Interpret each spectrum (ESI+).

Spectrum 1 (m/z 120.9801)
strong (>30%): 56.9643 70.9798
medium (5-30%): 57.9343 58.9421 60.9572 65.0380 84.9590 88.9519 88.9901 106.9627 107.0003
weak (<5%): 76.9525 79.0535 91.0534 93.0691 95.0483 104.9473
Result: Likely inorganic or metal-containing ion. Eluted at 8.5 min.

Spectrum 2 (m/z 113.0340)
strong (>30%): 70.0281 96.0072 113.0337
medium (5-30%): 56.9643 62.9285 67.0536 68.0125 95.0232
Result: [M+H]+ of C4H4N2O2; best candidate, uncertain: Uracil, O=c1cc[nH]c(=O)[nH]1. Class: Diazines. Eluted at 8.5 min.
Assigned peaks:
  68.0125 C3H2NO+ loss of CH3NO
  70.0281 C3H4NO+ loss of HNCO
  95.0232 C4H3N2O+ loss of H2O
  96.0072 C4H2NO2+ loss of NH3
  113.0337 C4H5N2O2+ (precursor)
Possible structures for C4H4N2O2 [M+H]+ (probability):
  Uracil, O=c1cc[nH]c(=O)[nH]1 (61%)
  not listed (39%)

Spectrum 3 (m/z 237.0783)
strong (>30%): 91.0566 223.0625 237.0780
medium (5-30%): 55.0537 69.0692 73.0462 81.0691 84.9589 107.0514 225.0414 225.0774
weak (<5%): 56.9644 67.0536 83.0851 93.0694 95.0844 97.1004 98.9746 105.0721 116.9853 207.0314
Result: Likely siloxane background ion. Eluted at 8.6 min.

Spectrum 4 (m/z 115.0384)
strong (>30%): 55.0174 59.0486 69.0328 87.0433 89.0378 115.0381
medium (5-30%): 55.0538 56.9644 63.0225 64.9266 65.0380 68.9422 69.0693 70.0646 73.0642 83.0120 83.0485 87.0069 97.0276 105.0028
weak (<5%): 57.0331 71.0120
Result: Neutral losses: CO to 87.0433, C2H4 to 87.0069, CH2O2 to 69.0328, C2H4O2 to 55.0174. By mass alone: 97.0276 C5H5O2+, 87.0433 C4H7O2+, 87.0069 C3H3O3+, 83.0485 C5H7O+, 83.0120 C4H3O2+, 71.0120 C3H3O2+, 69.0328 C4H5O+, 65.0380 C5H5+, 63.0225 C5H3+, 59.0486 C3H7O+, 57.0331 C3H5O+, 55.0538 C4H7+, 55.0174 C3H3O+. Eluted at 8.6 min.

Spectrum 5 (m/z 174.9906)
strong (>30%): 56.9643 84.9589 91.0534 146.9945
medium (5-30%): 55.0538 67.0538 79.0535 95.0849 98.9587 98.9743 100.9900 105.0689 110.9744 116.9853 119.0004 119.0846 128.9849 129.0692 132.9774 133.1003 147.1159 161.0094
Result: Neutral losses: CO to 146.9945, CH2O2 to 128.9849, CH2O2 + H2O to 110.9744, C2H2O3 to 100.9900. Eluted at 8.6 min.

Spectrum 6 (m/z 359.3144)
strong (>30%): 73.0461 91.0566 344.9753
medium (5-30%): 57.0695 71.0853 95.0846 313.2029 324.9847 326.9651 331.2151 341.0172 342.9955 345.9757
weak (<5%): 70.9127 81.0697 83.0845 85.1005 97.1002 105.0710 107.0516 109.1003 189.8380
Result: Composition C21H43O4+; not identified further. Much of the strong signal is not assigned to this ion. Eluted at 8.6 min.

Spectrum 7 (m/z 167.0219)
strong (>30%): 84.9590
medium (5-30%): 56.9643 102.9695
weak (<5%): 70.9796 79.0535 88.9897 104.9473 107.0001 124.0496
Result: Likely inorganic or metal-containing ion. Eluted at 8.6 min.

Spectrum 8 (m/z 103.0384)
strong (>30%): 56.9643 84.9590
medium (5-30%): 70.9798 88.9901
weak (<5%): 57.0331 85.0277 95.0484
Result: Best ion formula, uncertain: C4H7O3+. May be an in-source fragment. Much of the strong signal is not assigned to this ion. Eluted at 8.6 min.

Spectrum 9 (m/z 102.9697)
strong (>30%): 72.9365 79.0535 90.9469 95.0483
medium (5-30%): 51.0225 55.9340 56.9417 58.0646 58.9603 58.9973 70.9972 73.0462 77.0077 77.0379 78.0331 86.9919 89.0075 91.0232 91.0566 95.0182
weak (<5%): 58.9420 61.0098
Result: No annotation. Eluted at 8.6 min.

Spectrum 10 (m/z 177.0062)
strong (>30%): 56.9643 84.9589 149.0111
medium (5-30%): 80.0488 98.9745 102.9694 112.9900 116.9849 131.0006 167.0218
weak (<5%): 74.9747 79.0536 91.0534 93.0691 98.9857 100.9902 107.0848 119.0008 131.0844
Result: Likely calcium adduct ion: CaC4H9O5+. Eluted at 8.6 min.

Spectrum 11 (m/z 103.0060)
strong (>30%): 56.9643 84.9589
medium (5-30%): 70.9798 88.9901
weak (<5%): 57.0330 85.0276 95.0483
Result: Likely inorganic or metal-containing ion. Eluted at 8.6 min.

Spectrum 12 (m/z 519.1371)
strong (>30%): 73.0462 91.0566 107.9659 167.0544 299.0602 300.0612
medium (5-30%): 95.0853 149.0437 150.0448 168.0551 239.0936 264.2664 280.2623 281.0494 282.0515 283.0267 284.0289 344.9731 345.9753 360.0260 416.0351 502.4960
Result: By mass alone: 95.0853 C7H11+. Eluted at 8.6 min.

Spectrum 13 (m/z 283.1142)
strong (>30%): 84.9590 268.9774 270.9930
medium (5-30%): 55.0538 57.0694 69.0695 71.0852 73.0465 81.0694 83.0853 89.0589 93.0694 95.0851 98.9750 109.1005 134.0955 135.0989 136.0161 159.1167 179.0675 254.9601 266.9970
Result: Best ion formula, uncertain: C12H20NaO6+. The call may need more than this one scan. Eluted at 8.6 min.

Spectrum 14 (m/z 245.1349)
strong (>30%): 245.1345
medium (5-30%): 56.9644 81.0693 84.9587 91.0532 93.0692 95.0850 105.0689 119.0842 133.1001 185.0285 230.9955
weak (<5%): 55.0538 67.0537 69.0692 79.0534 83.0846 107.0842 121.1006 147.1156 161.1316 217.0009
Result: By mass alone: 161.1316 C12H17+, 147.1156 C11H15+, 133.1001 C10H13+, 121.1006 C9H13+, 119.0842 C9H11+, 107.0842 C8H11+, 105.0689 C8H9+, 95.0850 C7H11+, 93.0692 C7H9+, 91.0532 C7H7+, 83.0846 C6H11+, 81.0693 C6H9+, 79.0534 C6H7+, 69.0692 C5H9+, 67.0537 C5H7+, 55.0538 C4H7+. Eluted at 8.6 min.

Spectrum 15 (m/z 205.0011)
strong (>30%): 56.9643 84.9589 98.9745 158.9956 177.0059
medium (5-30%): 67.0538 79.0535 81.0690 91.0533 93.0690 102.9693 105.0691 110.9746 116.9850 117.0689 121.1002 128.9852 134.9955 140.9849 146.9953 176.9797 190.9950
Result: Likely calcium adduct ion: CaC5H9O6+. Eluted at 8.6 min.

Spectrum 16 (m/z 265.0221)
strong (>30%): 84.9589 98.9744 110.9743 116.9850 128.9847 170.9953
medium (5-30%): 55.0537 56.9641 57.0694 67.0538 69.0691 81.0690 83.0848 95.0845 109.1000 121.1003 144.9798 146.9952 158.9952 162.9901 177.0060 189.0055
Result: Likely calcium adduct ion: CaC7H13O8+. This scan alone may not settle the call. Eluted at 8.7 min.

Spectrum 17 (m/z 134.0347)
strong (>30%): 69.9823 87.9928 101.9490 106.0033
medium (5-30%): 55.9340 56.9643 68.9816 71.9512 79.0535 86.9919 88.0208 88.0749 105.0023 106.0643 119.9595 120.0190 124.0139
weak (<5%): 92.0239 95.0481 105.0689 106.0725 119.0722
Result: Neutral losses: C2H4 to 106.0033, C2H6O to 87.9928. By mass alone: 79.0535 C6H7+. Eluted at 8.7 min.

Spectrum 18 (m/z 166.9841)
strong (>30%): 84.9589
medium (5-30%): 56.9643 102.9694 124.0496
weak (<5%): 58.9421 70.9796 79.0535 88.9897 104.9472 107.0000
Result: Likely inorganic or metal-containing ion. Eluted at 8.7 min.

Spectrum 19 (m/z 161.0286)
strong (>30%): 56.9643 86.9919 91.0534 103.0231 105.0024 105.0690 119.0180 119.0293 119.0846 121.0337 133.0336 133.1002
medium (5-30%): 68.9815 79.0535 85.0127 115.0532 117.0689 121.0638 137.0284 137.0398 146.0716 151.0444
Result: Neutral losses: CO to 133.0336, C2H2O to 119.0180. By mass alone: 115.0532 C9H7+. Eluted at 8.7 min.

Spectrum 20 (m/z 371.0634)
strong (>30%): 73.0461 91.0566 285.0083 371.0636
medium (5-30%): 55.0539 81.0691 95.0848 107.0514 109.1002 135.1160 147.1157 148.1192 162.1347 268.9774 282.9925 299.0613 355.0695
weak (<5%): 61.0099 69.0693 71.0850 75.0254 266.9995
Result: Likely siloxane background ion. Eluted at 8.7 min.

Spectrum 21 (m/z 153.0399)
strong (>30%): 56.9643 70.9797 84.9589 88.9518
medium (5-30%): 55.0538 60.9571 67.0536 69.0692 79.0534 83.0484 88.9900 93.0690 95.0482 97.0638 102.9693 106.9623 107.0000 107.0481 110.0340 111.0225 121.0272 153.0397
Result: C5H5N4O2+; most likely C5H4N4O2 as [M+H]+. No structure assigned. Much of the strong signal is not assigned to this ion. Eluted at 8.7 min.

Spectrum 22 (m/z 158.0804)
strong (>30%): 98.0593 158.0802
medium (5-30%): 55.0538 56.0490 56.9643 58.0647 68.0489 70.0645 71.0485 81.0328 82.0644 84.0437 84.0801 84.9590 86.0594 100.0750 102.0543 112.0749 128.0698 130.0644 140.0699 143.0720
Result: C7H12NO3+; most likely C7H11NO3 as [M+H]+. No structure assigned. Eluted at 8.7 min.
Assigned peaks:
  55.0538 C4H7+
  56.0490 C3H6N+
  58.0647 C3H8N+
  68.0489 C4H6N+ loss of C3H6O3
  70.0645 C4H8N+ loss of C3H4O3
  71.0485 C4H7O+ loss of C3H5NO2
  81.0328 C5H5O+ loss of C2H7NO2
  82.0644 C5H8N+ loss of C2H4O3
  84.0437 C4H6NO+ loss of C3H6O2
  84.0801 C5H10N+ loss of C2H2O3
  86.0594 C4H8NO+ loss of C3H4O2
  98.0593 C5H8NO+ loss of C2H4O2
  100.0750 C5H10NO+ loss of C2H2O2
  102.0543 C4H8NO2+ loss of C3H4O
  112.0749 C6H10NO+ loss of CH2O2
  128.0698 C6H10NO2+ loss of CH2O
  140.0699 C7H10NO2+ loss of H2O
  158.0802 C7H12NO3+ (precursor)

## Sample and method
Instrument: Orbitrap Fusion Lumos
Study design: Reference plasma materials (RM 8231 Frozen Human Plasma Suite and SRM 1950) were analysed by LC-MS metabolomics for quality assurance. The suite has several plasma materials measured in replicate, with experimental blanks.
Method: C18 HSS T3, positive mode
Run type: blank
Title: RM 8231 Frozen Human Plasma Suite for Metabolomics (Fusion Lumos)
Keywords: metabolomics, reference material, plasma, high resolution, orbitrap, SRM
